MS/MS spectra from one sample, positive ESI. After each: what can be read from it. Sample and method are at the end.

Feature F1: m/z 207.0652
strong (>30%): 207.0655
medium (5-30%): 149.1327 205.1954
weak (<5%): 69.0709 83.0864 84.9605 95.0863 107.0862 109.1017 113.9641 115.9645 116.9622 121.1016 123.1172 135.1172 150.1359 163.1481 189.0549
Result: Best ion formula, uncertain: C11H11O4+. This spectrum alone may not be enough to confirm it. Retention time: 10.9 min.

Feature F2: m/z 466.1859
strong (>30%): 90.0922 [C4H12NO+] 227.0835
medium (5-30%): 72.0818 [C4H10N+] 135.0809 [C9H11O+] 263.1066 [C18H15O2+] 275.1072 [C19H15O2+] 300.1385 [C21H18NO+] 301.1461 [C21H19NO+•] 302.1539 [C21H20NO+] 318.1491 [C21H20NO2+] 328.1334 [C22H18NO2+] 337.2527 346.1439 [C22H20NO3+] 353.2481 376.2600 378.1701 [C23H24NO4+] 389.1620 [C21H25O7+] 406.1648 [C24H24NO5+]
Result: Best ion formula, uncertain: C26H28NO7+. Retention time: 10.8 min.

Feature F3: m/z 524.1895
strong (>30%): 227.0836 267.1357 [C16H20NaO2+] 360.1056 [C16H19NNaO7+] 436.1736 [C23H27NNaO6+] 498.2463 524.1887 [C26H31NNaO9+ precursor]
medium (5-30%): 101.0605 [C5H9O2+] 135.0810 [C9H11O+] 335.1240 337.1410 [C19H22NaO4+] 352.1513 [C16H25NaO7+•] 361.1092 408.1779 [C22H27NNaO5+] 412.2849 418.1632 [C23H25NNaO5+] 468.3471 469.3503 486.3607
Result: Likely formula C26H31NO9 ([M+Na]+, ion C26H31NNaO9+). This ion alone may not settle the call. Retention time: 10.7 min.

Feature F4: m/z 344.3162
strong (>30%): 60.0455 [C2H6NO+] 88.0765 [C4H10NO+] 282.2793 [C18H36NO+] 300.2900 [C18H38NO2+]
medium (5-30%): 270.2791 [C17H36NO+] 283.2827 301.2933 344.3160 [C20H42NO3+ precursor]
weak (<5%): 61.0489 83.0863 89.0798 95.0864 109.1016 252.2684 [C17H34N+] 263.1068 264.2683 308.2947 326.3052 [C20H40NO2+]
Result: Likely formula C20H41NO3 ([M+H]+, ion C20H42NO3+). Retention time: 10.9 min.
Candidates for C20H41NO3 [M+H]+, with the chance of each: 0.39 4-(hydroxymethyl)-2-methyl-6-tetradecyl-1,3-oxazinan-5-ol, CCCCCCCCCCCCCCC1OC(C)NC(CO)C1O | 0.61 none of these

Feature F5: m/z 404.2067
strong (>30%): 213.1277 [C15H17O+] 241.1223 [C16H17O2+] 255.1381 [C17H19O2+] 263.1068 283.1331 [C18H19O3+]
medium (5-30%): 90.0559 [C3H8NO2+] 133.1016 [C10H13+] 202.0993 [C13H14O2+•] 209.1327 [C16H17+] 227.1432 [C16H19O+] 237.1275 [C17H17O+] 240.1144 [C16H16O2+•] 256.1412 265.1225 284.1365 315.1588 318.1487 [C21H20NO2+] 346.1441
Result: Likely formula C22H29NO6 ([M+H]+, ion C22H30NO6+). Retention time: 10.8 min.

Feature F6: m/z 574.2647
strong (>30%): 100.1128 [C6H14N+]
medium (5-30%): 73.0658 [C4H9O+] 83.0864 [C6H11+] 101.0604 [C5H9O2+] 143.0707 [C7H11O3+] 170.0449 [C7H8NO4+] 185.1328 [C14H17+] 211.1123 [C15H15O+] 213.1276 [C15H17O+] 229.0806 239.1066 [C16H15O2+] 241.1224 [C16H17O2+] 245.1535 [C16H21O2+] 318.1490 [C21H20NO2+] 336.1598 [C21H22NO3+] 346.1440 364.1542 [C22H22NO4+] 487.3037
Result: Likely formula C30H39NO10 ([M+H]+, ion C30H40NO10+). Retention time: 10.6 min.

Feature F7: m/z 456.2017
strong (>30%): 185.1331 [C14H17+] 211.1123 [C15H15O+] 213.1278 [C15H17O+] 237.1275 [C17H17O+] 239.1065 [C16H15O2+] 253.1226 [C17H17O2+] 263.1064 264.1104 265.1224 [C18H17O2+] 266.1260 281.1169 313.1433 [C19H21O4+] 318.1490 [C21H20NO2+] 319.1526 336.1599 [C21H22NO3+] 346.1440 [C22H20NO3+]
medium (5-30%): 229.0805 364.1546 [C22H22NO4+]
Result: Likely formula C25H29NO7 ([M+H]+, ion C25H30NO7+). Retention time: 10.9 min.

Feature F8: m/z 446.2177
strong (>30%): 241.1223 [C16H17O2+] 255.1380 [C17H19O2+] 283.1331 [C18H19O3+]
medium (5-30%): 127.0758 [C7H11O2+] 209.1337 [C16H17+] 213.1276 [C15H17O+] 227.1430 [C16H19O+] 237.1273 [C17H17O+] 240.1143 247.0241 [C12H7O6+] 256.1414 265.1216 273.1484 [C17H21O3+] 284.1360 337.2526 355.2630 429.2996 433.2227
Result: Best ion formula, uncertain: C24H32NO7+. Retention time: 10.7 min.

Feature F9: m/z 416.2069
strong (>30%): 213.1277 [C15H17O+] 241.1224 [C16H17O2+] 273.1486 [C17H21O3+]
medium (5-30%): 117.0550 [C5H9O3+] 157.1014 [C12H13+] 185.0966 [C13H13O+] 185.1330 [C14H17+] 214.1313 239.1068 [C16H15O2+] 245.1539 [C16H21O2+] 255.1378 316.1551 [C18H22NO4+] 320.1654 [C21H22NO2+] 321.1453 338.1758 [C21H24NO3+] 348.1601 [C22H22NO3+] 349.1422 366.1702 [C22H24NO4+]
Result: Tentatively CC=C(C=C(C)C=C(C)C=CC=C(C)C(=O)C1C(=O)NC2(O)CCOC12)C(=O)OC or a related isomer (C23H29NO6, [M+H]+). Retention time: 10.9 min.
Candidates for C23H29NO6 [M+H]+, with the chance of each: 0.26 CC=C(C=C(C)C=C(C)C=CC=C(C)C(=O)C1C(=O)NC2(O)CCOC12)C(=O)OC | 0.74 none of these

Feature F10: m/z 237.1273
strong (>30%): 209.1328 [C16H17+] 211.1120 [C15H15O+] 237.1276 [C17H17O+ precursor]
medium (5-30%): 57.0710 [C4H9+] 83.0864 [C6H11+] 89.0606 121.1013 [C9H13+] 136.0397 179.0859 [C14H11+] 181.1226 183.1178 [C14H15+] 194.1096 [C15H14+•] 196.0885 210.1360 219.0652 222.1041 [C16H14O+•] 235.1152 235.1686
Result: Best ion formula, uncertain: C17H17O+. Possibly formed in the source. Retention time: 10.8 min.

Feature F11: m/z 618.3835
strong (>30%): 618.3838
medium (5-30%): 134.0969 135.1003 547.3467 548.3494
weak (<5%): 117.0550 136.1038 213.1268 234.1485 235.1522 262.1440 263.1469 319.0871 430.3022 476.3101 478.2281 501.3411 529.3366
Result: Fragments with one fitting formula: 134.0969 C9H12N+, 117.0550 C5H9O3+. Formula: undetermined. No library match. Retention time: 10.9 min.

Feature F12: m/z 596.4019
strong (>30%): 72.0818 [C4H10N+] 86.0972 [C5H12N+] 341.2437 [C18H33N2O4+]
medium (5-30%): 157.1338 [C8H17N2O+] 161.0922 [C6H13N2O3+] 185.1289 [C9H17N2O2+] 185.1647 [C10H21N2O+] 213.1600 [C11H21N2O2+] 224.1646 [C13H22NO2+] 242.1749 295.2386 [C17H31N2O2+] 313.2137 [C16H29N2O4+] 323.2332 [C18H31N2O3+] 324.2360 342.2467 384.2869 [C20H38N3O4+] 454.3273 [C24H44N3O5+] 455.3263
Result: Likely formula C30H53N5O7 ([M+H]+, ion C30H54N5O7+). This scan alone may not settle the call. Retention time: 10.9 min.
Candidates for C30H53N5O7 [M+H]+, with the chance of each: 0.05 CCCCCCCCC1CC(=O)NCC(=O)NC(C(C)C)C(=O)NC(CC(C)C)C(=O)NC(C)C(=O)NC(C)C(=O)O1 (in silico) | 0.03 emericellamide D, CCCCCCC(C)C1CC(=O)NCC(=O)NC(C(C)C)C(=O)NC(CC(C)C)C(=O)NC(C)C(=O)NC(C)C(=O)O1 | 0.03 emericellamide C, CCCCCCCC1OC(=O)C(C)NC(=O)C(C)NC(=O)C(CC(C)C)NC(=O)C(C(C)C)NC(=O)CNC(=O)C1C | 0.89 none of these

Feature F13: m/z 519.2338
strong (>30%): 265.1226 [C18H17O2+] 337.2525 [C24H33O+] 484.3421 502.3525
medium (5-30%): 157.1014 [C12H13+] 185.1329 [C14H17+] 211.1120 [C15H15O+] 213.1277 [C15H17O+] 237.1273 [C17H17O+] 239.1067 [C16H15O2+] 318.1496 319.1282 [C13H21NO8+•] 335.2373 [C24H31O+] 336.1587 [C18H24O6+•] 355.2634 [C24H35O2+] 412.2847 430.2955 485.3456
Result: Best ion formula, uncertain: C26H35N2O9+. This ion alone may not settle the call. Retention time: 10.8 min.

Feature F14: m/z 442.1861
strong (>30%): 87.0449 [C4H7O2+] 117.0551 [C5H9O3+] 185.1333 [C14H17+] 213.1280 [C15H17O+] 237.1277 [C17H17O+] 239.1068 [C16H15O2+] 241.1225 [C16H17O2+] 253.1221 265.1230 [C18H17O2+] 281.1180 [C18H17O3+] 283.1326 311.1284 [C19H19O4+] 335.2368 353.2469 364.1547 [C22H22NO4+]
medium (5-30%): 211.1116 [C15H15O+] 263.1067 [C18H15O2+] 318.1489 [C21H20NO2+]
Result: Best ion formula, uncertain: C24H28NO7+. Retention time: 10.9 min.

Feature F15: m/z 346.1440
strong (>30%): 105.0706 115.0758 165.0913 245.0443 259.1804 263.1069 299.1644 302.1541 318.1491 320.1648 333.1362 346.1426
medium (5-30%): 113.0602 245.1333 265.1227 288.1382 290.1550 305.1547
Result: Fragments with one fitting formula: 115.0758 C6H11O2+, 113.0602 C6H9O2+, 105.0706 C8H9+. Formula: undetermined. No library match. Retention time: 10.6 min.

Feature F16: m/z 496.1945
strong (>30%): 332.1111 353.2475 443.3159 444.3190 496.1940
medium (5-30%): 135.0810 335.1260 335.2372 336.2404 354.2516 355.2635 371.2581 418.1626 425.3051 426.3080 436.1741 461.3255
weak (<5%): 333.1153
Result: Ion formula C25H31NNaO8+; adduct and structure open. This scan alone may not settle the call. Some main peaks are unassigned, so the spectrum may be mixed. Retention time: 10.7 min.

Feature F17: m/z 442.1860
strong (>30%): 117.0550 [C5H9O3+] 164.0708 [C9H10NO2+] 173.0964 [C12H13O+] 185.1331 [C14H17+] 213.1279 [C15H17O+] 237.1273 [C17H17O+] 241.1222 [C16H17O2+] 253.1224 [C17H17O2+] 263.1065 [C18H15O2+] 264.1096 [C10H18NO7+] 265.1219 281.1176 [C18H17O3+] 283.1333 [C18H19O3+] 311.1279 [C19H19O4+] 335.2371 353.2478 364.1534 [C19H24O7+•] 425.3042
Result: Likely formula C24H27NO7 ([M+H]+, ion C24H28NO7+). Retention time: 10.7 min.
Candidates for C24H27NO7 [M+H]+, with the chance of each: 0.12 Platensimycin, CC12CC34C=CC(=O)C(C)(CCC(=O)Nc5c(O)ccc(C(=O)O)c5O)C3C(CC1C4)O2 | 0.05 Platencin A1, C=C1CC23C=CC(=O)C(C)(CCC(=O)Nc4c(O)ccc(C(=O)O)c4O)C2CC1CC3O | 0.83 none of these

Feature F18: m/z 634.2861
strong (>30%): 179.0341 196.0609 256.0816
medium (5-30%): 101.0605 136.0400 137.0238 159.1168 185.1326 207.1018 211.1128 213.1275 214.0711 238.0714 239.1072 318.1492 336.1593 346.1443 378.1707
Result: Formula candidates: C32H44NO12+ 0.54. If C32H44NO12+: main product ions: 378.1707 C23H24NO4+, 346.1443 C22H20NO3+, 336.1593 C21H22NO3+, 318.1492 C21H20NO2+, 256.0816 C11H14NO6+, 239.1072 C16H15O2+, 238.0714 C11H12NO5+, 214.0711 C9H12NO5+, 213.1275 C15H17O+, 211.1128 C15H15O+, 207.1018 C12H15O3+, 196.0609 C9H10NO4+, 185.1326 C14H17+, 179.0341 C9H7O4+, 159.1168 C12H15+, 137.0238 C7H5O3+, 101.0605 C5H9O2+. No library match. Retention time: 10.7 min.

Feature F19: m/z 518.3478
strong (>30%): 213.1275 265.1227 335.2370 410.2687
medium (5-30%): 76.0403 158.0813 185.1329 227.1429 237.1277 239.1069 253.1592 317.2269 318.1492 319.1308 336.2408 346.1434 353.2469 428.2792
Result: Fragments with one fitting formula: 76.0403 C2H6NO2+. Formula: undetermined. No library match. Retention time: 10.6 min.

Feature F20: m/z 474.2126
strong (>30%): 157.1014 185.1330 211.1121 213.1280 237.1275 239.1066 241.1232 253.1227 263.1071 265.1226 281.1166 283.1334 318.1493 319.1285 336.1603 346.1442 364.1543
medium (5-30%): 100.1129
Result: Probably not a sample metabolite as such: calcium adduct ion, CaC16H39N4O7Cl+. Retention time: 10.9 min.

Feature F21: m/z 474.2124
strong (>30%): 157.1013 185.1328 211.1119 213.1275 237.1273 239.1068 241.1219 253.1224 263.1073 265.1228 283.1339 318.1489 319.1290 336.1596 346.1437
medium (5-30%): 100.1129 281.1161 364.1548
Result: Probably not a sample metabolite as such: calcium adduct ion, CaC16H39N4O7Cl+. Retention time: 10.7 min.

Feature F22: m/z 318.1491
strong (>30%): 105.0706 [C8H9+] 318.1490 [C21H20NO2+ precursor]
medium (5-30%): 60.0455 [C2H6NO+] 71.0868 [C5H11+] 83.0502 [C5H7O+] 101.0605 [C5H9O2+] 115.0758 [C6H11O2+] 121.0655 [C8H9O+] 135.0816 [C9H11O+] 139.0390 161.0603 [C10H9O2+] 207.0663 265.1227 [C18H17O2+] 271.2066 282.1605 290.1537 [C20H20NO+] 300.1384 [C21H18NO+] 303.1248
Result: Best ion formula, uncertain: C21H20NO2+. This ion alone may not settle the call. Retention time: 10.9 min.

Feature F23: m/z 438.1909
strong (>30%): 117.0551 [C5H9O3+] 135.0809 [C9H11O+] 227.0835 263.1068 [C18H15O2+] 300.1387 [C21H18NO+] 301.1469 [C21H19NO+•] 318.1491 [C21H20NO2+] 328.1333 [C22H18NO2+] 346.1439 [C22H20NO3+] 378.1699 [C23H24NO4+] 438.1889 [C25H28NO6+ precursor]
medium (5-30%): 229.0803 264.1097 265.1229 [C18H17O2+] 302.1522 319.1535 360.1598 [C23H22NO3+] 379.1738
Result: Likely formula C25H27NO6 ([M+H]+, ion C25H28NO6+). Retention time: 10.8 min.

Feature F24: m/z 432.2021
strong (>30%): 89.0605 [C4H9O2+] 101.0604 [C5H9O2+] 133.0866 [C6H13O3+] 135.0809 [C9H11O+] 157.1015 [C12H13+] 185.1328 [C14H17+] 196.0607 [C9H10NO4+] 209.1171 [C12H17O3+] 211.1119 [C15H15O+] 213.1276 [C15H17O+] 237.1273 [C17H17O+] 239.1068 [C16H15O2+] 241.1224 [C16H17O2+] 263.1069 265.1234 [C18H17O2+] 306.1494 [C20H20NO2+] 336.1601 [C21H22NO3+] 364.1545 [C22H22NO4+]
Result: Best ion formula, uncertain: C23H30NO7+. This ion alone may not settle the call. Retention time: 10.6 min.

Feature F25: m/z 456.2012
strong (>30%): 117.0551 [C5H9O3+] 185.1329 [C14H17+] 213.1273 [C15H17O+] 227.0837 229.0804 237.1276 [C17H17O+] 241.1231 [C16H17O2+] 253.1223 [C17H17O2+] 263.1067 [C18H15O2+] 265.1226 [C18H17O2+] 281.1168 313.1437 [C19H21O4+] 318.1494 [C21H20NO2+] 319.1274 336.1596 [C21H22NO3+] 346.1436 [C22H20NO3+] 364.1541 [C22H22NO4+] 378.1703 [C23H24NO4+]
Result: Likely formula C25H29NO7 ([M+H]+, ion C25H30NO7+). Retention time: 10.8 min.

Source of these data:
Sample origin: Fusarium fujikuroi
Mass spectrometer: Q Exactive
Run details: material: culture extract; medium: low-nitrogen ICI medium (6 mM NH4NO3); treatment: conditioned medium of R. solanacearum ΔrmyA mutant (no ralsolamycin)
Data set: Fusarium
